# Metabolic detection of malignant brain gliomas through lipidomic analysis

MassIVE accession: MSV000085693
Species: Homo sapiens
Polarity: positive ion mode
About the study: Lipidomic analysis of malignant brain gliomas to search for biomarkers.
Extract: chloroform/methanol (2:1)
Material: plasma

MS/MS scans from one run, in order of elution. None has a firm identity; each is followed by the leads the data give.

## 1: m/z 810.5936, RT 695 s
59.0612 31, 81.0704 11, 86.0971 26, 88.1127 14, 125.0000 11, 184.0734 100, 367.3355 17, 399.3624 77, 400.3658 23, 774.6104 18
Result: Fragments with one fitting formula: 88.1127 C5H14N+, 86.0971 C5H12N+, 81.0704 C6H9+, 59.0612 C2H7N2+. No confident formula. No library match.

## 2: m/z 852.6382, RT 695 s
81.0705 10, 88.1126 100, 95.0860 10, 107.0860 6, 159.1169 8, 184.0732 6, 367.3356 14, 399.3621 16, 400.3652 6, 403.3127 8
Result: Fragments with one fitting formula: 159.1169 C12H15+, 107.0860 C8H11+, 95.0860 C7H11+, 88.1126 C5H14N+, 81.0705 C6H9+. No confident formula. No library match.

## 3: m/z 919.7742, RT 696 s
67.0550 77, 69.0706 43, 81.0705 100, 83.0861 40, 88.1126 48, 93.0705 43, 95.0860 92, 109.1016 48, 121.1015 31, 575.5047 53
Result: Ion formula probably C56H104NO8+. What was isolated is the M+1 isotope of that ion.

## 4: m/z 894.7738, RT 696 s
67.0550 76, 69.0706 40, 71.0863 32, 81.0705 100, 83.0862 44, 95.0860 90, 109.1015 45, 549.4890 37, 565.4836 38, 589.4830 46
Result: Ion formula probably C54H104NO8+.
Peak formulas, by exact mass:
m/z 67.0550 C5H7+
m/z 69.0706 C5H9+
m/z 71.0863 C5H11+
m/z 81.0705 C6H9+
m/z 83.0862 C6H11+
m/z 95.0860 C7H11+
m/z 109.1015 C8H13+
m/z 549.4890 C35H65O4+
m/z 565.4836 C35H65O5+

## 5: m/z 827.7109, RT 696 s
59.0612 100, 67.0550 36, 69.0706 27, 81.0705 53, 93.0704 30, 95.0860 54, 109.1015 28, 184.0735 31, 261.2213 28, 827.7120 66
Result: Fragments with one fitting formula: 109.1015 C8H13+, 95.0860 C7H11+, 93.0704 C7H9+, 81.0705 C6H9+, 69.0706 C5H9+, 67.0550 C5H7+, 59.0612 C2H7N2+. No confident formula. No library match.

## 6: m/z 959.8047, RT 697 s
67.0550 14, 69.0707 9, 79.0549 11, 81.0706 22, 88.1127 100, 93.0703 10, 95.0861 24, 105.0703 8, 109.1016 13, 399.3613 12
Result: Ion formula probably C58H107N2O8+. This ion alone may not settle the call.
Peak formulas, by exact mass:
m/z 67.0550 C5H7+
m/z 69.0707 C5H9+
m/z 79.0549 C6H7+
m/z 81.0706 C6H9+
m/z 88.1127 C5H14N+
m/z 93.0703 C7H9+
m/z 95.0861 C7H11+
m/z 105.0703 C8H9+
m/z 109.1016 C8H13+

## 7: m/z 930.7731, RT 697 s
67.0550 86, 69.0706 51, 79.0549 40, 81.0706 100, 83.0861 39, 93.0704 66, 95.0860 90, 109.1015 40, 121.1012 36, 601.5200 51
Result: Ion formula probably C57H104NO8+.
Peak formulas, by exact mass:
m/z 67.0550 C5H7+
m/z 69.0706 C5H9+
m/z 79.0549 C6H7+
m/z 81.0706 C6H9+
m/z 83.0861 C6H11+
m/z 93.0704 C7H9+
m/z 95.0860 C7H11+
m/z 109.1015 C8H13+
m/z 121.1012 C9H13+
m/z 601.5200 C39H69O4+

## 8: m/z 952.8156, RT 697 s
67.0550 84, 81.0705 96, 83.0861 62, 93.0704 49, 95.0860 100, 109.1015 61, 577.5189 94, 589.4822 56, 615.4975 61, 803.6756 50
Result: Fragments with one fitting formula: 109.1015 C8H13+, 95.0860 C7H11+, 93.0704 C7H9+, 83.0861 C6H11+, 81.0705 C6H9+, 67.0550 C5H7+. No confident formula. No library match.

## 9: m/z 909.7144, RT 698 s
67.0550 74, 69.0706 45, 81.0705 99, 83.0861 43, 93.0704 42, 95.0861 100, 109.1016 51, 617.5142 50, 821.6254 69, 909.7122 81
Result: Ion formula probably C55H98NaO8+.
Peak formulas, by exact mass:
m/z 67.0550 C5H7+
m/z 69.0706 C5H9+
m/z 81.0705 C6H9+
m/z 83.0861 C6H11+
m/z 93.0704 C7H9+
m/z 95.0861 C7H11+
m/z 109.1016 C8H13+
m/z 821.6254 C50H86NaO7+ (loss of C5H12O)
m/z 909.7122 precursor

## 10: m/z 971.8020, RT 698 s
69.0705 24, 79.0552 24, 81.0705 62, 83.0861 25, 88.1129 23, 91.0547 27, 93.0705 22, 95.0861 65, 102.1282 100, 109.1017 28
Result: Ion formula probably C59H107N2O8+. This ion alone may not settle the call.
Peak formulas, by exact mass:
m/z 69.0705 C5H9+
m/z 79.0552 C6H7+
m/z 81.0705 C6H9+
m/z 83.0861 C6H11+
m/z 88.1129 C5H14N+
m/z 91.0547 C7H7+
m/z 93.0705 C7H9+
m/z 95.0861 C7H11+
m/z 102.1282 C6H16N+
m/z 109.1017 C8H13+

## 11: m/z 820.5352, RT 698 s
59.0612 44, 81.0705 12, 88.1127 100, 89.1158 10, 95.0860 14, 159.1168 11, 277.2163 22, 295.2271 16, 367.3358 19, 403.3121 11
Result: Fragments with one fitting formula: 159.1168 C12H15+, 95.0860 C7H11+, 88.1127 C5H14N+, 81.0705 C6H9+, 59.0612 C2H7N2+. No confident formula. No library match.

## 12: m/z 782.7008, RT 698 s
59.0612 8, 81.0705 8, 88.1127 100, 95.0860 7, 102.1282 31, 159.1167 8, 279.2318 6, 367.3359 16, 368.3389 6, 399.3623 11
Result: Fragments with one fitting formula: 159.1167 C12H15+, 102.1282 C6H16N+, 95.0860 C7H11+, 88.1127 C5H14N+, 81.0705 C6H9+, 59.0612 C2H7N2+. No confident formula. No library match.

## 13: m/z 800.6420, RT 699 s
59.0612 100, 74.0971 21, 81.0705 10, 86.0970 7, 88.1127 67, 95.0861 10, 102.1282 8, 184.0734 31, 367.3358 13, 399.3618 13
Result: Fragments with one fitting formula: 102.1282 C6H16N+, 95.0861 C7H11+, 88.1127 C5H14N+, 86.0970 C5H12N+, 81.0705 C6H9+, 74.0971 C4H12N+, 59.0612 C2H7N2+. No confident formula. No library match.

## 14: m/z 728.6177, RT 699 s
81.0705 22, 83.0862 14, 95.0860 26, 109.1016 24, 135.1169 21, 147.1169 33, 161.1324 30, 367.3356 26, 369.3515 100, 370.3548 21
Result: Likely formula C46H78O5 ([M+NH4]+, ion C46H82NO5+).
Peak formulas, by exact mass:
m/z 81.0705 C6H9+
m/z 83.0862 C6H11+
m/z 95.0860 C7H11+
m/z 109.1016 C8H13+
m/z 135.1169 C10H15+
m/z 147.1169 C11H15+
m/z 161.1324 C12H17+
m/z 367.3356 C27H43+
m/z 369.3515 C27H45+

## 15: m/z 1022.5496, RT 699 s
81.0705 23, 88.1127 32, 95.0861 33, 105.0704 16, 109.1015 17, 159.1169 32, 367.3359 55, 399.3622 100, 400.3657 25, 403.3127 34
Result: Fragments with one fitting formula: 159.1169 C12H15+, 109.1015 C8H13+, 105.0704 C8H9+, 95.0861 C7H11+, 88.1127 C5H14N+, 81.0705 C6H9+. No confident formula. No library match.

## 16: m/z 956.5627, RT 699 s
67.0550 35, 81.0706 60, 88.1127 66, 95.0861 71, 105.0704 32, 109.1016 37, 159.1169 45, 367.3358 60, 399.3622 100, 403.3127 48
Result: Fragments with one fitting formula: 159.1169 C12H15+, 109.1016 C8H13+, 105.0704 C8H9+, 95.0861 C7H11+, 88.1127 C5H14N+, 81.0706 C6H9+, 67.0550 C5H7+. No confident formula. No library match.

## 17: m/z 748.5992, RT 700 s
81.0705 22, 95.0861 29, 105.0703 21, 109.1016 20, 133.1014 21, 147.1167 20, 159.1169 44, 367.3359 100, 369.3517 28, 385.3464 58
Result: Fragments with one fitting formula: 159.1169 C12H15+, 147.1167 C11H15+, 133.1014 C10H13+, 109.1016 C8H13+, 105.0703 C8H9+, 95.0861 C7H11+, 81.0705 C6H9+. No confident formula. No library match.

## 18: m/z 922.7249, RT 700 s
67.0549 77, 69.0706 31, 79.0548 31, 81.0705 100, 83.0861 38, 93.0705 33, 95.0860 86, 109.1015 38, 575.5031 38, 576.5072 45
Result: Fragments with one fitting formula: 109.1015 C8H13+, 95.0860 C7H11+, 93.0705 C7H9+, 83.0861 C6H11+, 81.0705 C6H9+, 79.0548 C6H7+, 69.0706 C5H9+, 67.0549 C5H7+. No confident formula. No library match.

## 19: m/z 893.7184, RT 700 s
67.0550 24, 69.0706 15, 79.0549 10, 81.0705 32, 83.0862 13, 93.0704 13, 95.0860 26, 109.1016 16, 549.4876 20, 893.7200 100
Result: Ion formula probably C55H98NaO7+.
Peak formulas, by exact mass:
m/z 67.0550 C5H7+
m/z 69.0706 C5H9+
m/z 79.0549 C6H7+
m/z 81.0705 C6H9+
m/z 83.0862 C6H11+
m/z 93.0704 C7H9+
m/z 95.0860 C7H11+
m/z 109.1016 C8H13+
m/z 893.7200 precursor

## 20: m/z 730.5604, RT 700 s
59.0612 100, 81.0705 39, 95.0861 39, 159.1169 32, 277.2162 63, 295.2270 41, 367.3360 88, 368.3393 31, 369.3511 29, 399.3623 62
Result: Fragments with one fitting formula: 159.1169 C12H15+, 95.0861 C7H11+, 81.0705 C6H9+, 59.0612 C2H7N2+. No confident formula. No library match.

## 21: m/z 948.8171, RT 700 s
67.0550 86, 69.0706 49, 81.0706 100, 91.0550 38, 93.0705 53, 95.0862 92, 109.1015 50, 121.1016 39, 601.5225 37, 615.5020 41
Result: Fragments with one fitting formula: 121.1016 C9H13+, 109.1015 C8H13+, 95.0862 C7H11+, 93.0705 C7H9+, 91.0550 C7H7+, 81.0706 C6H9+, 69.0706 C5H9+, 67.0550 C5H7+. Often a marker: 91.0550 (benzyl or tropylium); isomers are possible. No confident formula. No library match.

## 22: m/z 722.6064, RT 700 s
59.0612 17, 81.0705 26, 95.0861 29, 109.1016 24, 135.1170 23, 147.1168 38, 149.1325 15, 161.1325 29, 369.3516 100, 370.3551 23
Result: Probably CE 20:4;O2, C47H76O4, as [M+NH4]+.
Peak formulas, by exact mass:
m/z 81.0705 C6H9+
m/z 95.0861 C7H11+
m/z 109.1016 C8H13+
m/z 135.1170 C10H15+
m/z 147.1168 C11H15+
m/z 149.1325 C11H17+
m/z 161.1325 C12H17+
m/z 369.3516 C27H45+

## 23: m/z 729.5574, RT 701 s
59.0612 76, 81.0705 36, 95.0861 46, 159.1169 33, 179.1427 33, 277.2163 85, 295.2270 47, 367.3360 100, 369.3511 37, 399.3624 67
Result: Likely formula C47H78O3 ([M+K]+, ion C47H78KO3+). This ion alone may not settle the call.
Peak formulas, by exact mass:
m/z 81.0705 C6H9+
m/z 95.0861 C7H11+
m/z 159.1169 C12H15+
m/z 179.1427 C12H19O+
m/z 277.2163 C18H29O2+
m/z 295.2270 C18H31O3+
m/z 367.3360 C27H43+
m/z 369.3511 C27H45+
m/z 399.3624 C28H47O+

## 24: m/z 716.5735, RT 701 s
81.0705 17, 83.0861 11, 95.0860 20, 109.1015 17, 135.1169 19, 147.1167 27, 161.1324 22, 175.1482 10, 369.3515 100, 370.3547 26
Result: Fragments with one fitting formula: 161.1324 C12H17+, 147.1167 C11H15+, 135.1169 C10H15+, 109.1015 C8H13+, 95.0860 C7H11+, 83.0861 C6H11+, 81.0705 C6H9+. No confident formula. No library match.

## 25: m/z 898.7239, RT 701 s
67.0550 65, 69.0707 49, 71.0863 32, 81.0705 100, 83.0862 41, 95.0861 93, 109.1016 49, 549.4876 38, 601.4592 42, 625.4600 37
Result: Fragments with one fitting formula: 109.1016 C8H13+, 95.0861 C7H11+, 83.0862 C6H11+, 81.0705 C6H9+, 71.0863 C5H11+, 69.0707 C5H9+, 67.0550 C5H7+. No confident formula. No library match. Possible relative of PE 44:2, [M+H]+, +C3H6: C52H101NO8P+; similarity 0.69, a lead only.

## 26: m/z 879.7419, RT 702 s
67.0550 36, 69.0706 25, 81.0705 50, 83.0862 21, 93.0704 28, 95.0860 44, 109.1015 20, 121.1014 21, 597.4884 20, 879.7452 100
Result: Ion formula probably C57H99O6+.
Peak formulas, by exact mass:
m/z 67.0550 C5H7+
m/z 69.0706 C5H9+
m/z 81.0705 C6H9+
m/z 83.0862 C6H11+
m/z 93.0704 C7H9+
m/z 95.0860 C7H11+
m/z 109.1015 C8H13+
m/z 121.1014 C9H13+
m/z 597.4884 C39H65O4+
m/z 879.7452 precursor

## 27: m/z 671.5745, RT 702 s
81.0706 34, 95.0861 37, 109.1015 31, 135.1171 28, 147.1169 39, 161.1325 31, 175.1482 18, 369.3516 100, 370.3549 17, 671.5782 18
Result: Fragments with one fitting formula: 161.1325 C12H17+, 147.1169 C11H15+, 135.1171 C10H15+, 109.1015 C8H13+, 95.0861 C7H11+, 81.0706 C6H9+. Candidate ion formulas, none certain: C47H75O2+, score 0.50. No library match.

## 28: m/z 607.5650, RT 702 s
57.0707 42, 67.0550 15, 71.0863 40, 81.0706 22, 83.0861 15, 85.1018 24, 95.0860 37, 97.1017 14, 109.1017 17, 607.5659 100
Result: Likely formula C39H76O5 ([M+H-H2O]+, ion C39H75O4+).
Peak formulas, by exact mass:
m/z 57.0707 C4H9+
m/z 67.0550 C5H7+
m/z 71.0863 C5H11+
m/z 81.0706 C6H9+
m/z 83.0861 C6H11+
m/z 85.1018 C6H13+
m/z 95.0860 C7H11+
m/z 97.1017 C7H13+
m/z 109.1017 C8H13+
m/z 607.5659 precursor

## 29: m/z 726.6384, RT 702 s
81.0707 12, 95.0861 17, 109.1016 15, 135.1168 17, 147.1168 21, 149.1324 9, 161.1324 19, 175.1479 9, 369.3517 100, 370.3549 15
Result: Likely formula C47H80O4 ([M+NH4]+, ion C47H84NO4+).
Peak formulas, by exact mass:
m/z 81.0707 C6H9+
m/z 95.0861 C7H11+
m/z 109.1016 C8H13+
m/z 135.1168 C10H15+
m/z 147.1168 C11H15+
m/z 149.1324 C11H17+
m/z 161.1324 C12H17+
m/z 175.1479 C13H19+
m/z 369.3517 C27H45+

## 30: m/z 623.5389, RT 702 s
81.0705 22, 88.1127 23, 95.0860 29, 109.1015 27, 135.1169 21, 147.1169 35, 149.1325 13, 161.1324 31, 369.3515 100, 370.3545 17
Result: Tentatively the lipid CE 15:2;O (C42H70O3, [M+H]+).
Peak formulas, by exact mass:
m/z 81.0705 C6H9+
m/z 95.0860 C7H11+
m/z 109.1015 C8H13+
m/z 135.1169 C10H15+
m/z 147.1169 C11H15+
m/z 149.1325 C11H17+
m/z 161.1324 C12H17+
m/z 369.3515 C27H45+

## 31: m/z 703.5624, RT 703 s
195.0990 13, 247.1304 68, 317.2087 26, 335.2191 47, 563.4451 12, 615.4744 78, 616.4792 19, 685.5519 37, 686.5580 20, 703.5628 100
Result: Probably CE 18:2;O2, C45H76O4, as [M+Na]+.
Peak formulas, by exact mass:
m/z 195.0990 C9H16NaO3+
m/z 247.1304 C13H20NaO3+
m/z 317.2087 C18H30NaO3+
m/z 335.2191 C18H32NaO4+
m/z 615.4744 C40H64NaO3+ (loss of C5H12O)
m/z 685.5519 C45H74NaO3+ (loss of H2O)
m/z 703.5628 precursor

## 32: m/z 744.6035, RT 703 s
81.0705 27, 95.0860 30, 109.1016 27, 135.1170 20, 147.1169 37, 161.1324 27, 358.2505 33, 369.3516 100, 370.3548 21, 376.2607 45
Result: Fragments with one fitting formula: 161.1324 C12H17+, 147.1169 C11H15+, 135.1170 C10H15+, 109.1016 C8H13+, 95.0860 C7H11+, 81.0705 C6H9+. No confident formula. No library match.

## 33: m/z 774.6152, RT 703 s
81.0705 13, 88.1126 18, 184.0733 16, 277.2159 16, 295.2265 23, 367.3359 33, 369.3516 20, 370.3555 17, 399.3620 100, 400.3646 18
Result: Fragments with one fitting formula: 88.1126 C5H14N+, 81.0705 C6H9+. No confident formula. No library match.

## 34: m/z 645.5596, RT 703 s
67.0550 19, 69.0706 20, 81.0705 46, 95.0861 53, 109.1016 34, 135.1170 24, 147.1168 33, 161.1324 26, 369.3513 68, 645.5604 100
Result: Probably CE 18:4, C45H72O2, as [M+H]+. This scan alone may not settle the call.
Peak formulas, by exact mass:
m/z 67.0550 C5H7+
m/z 69.0706 C5H9+
m/z 81.0705 C6H9+
m/z 95.0861 C7H11+
m/z 109.1016 C8H13+
m/z 135.1170 C10H15+
m/z 147.1168 C11H15+
m/z 161.1324 C12H17+
m/z 369.3513 C27H45+
m/z 645.5604 precursor
